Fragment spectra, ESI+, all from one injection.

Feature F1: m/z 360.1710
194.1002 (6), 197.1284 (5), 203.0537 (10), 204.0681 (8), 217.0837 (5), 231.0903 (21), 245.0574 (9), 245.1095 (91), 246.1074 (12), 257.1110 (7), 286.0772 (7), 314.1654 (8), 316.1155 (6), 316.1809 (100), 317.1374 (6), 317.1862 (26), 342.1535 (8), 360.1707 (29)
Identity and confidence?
[M+H]+ of C19H22FN3O3; best candidate, uncertain: Enrofloxacin, CCN1CCN(c2cc3c(cc2F)c(=O)c(C(=O)O)cn3C2CC2)CC1. Likely class: Quinolines and derivatives. It comes off at 3.1 min.
Possible structures for C19H22FN3O3 [M+H]+ (probability): Enrofloxacin, CCN1CCN(c2cc3c(cc2F)c(=O)c(C(=O)O)cn3C2CC2)CC1 58%; Grepafloxacin, Cc1c(F)c(N2CCNC(C)C2)cc2c1c(=O)c(C(=O)O)cn2C1CC1 22%; CCN1CCN(c2cc3c(c(C(=O)O)c2F)c(=O)ccn3C2CC2)CC1 4%; other 16%
Annotated peaks: 245.1095 C14H14FN2O+; 314.1654 C18H21FN3O+ (CH2O2 lost); 316.1809 C18H23FN3O+ (CO2 lost)

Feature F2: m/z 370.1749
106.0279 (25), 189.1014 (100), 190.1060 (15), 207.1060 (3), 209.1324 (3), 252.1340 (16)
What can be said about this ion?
Ion C20H24N3O4+, likely [M+H]+ of C20H23N3O4; structure open. It comes off at 3.2 min.
Annotated peaks: 106.0279 C6H4NO+; 189.1014 C11H13N2O+; 252.1340 C12H18N3O3+

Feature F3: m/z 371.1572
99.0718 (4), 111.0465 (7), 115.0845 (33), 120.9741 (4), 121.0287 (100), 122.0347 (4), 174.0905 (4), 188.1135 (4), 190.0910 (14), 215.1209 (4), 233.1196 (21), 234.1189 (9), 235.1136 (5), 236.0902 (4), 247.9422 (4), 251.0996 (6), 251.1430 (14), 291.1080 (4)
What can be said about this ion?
Ion formula probably C20H23N2O5+. A better scan would help confirm this. It comes off at 3.5 min.
Annotated peaks: 121.0287 C7H5O2+; 235.1136 C17H15O+; 251.1430 C18H19O+

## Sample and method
Source given for the study: animalia
Mass spectrometer: maXis
Preparation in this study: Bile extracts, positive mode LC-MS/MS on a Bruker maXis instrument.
Material: bile
Method: positive mode LC-MS/MS, maXis
Study: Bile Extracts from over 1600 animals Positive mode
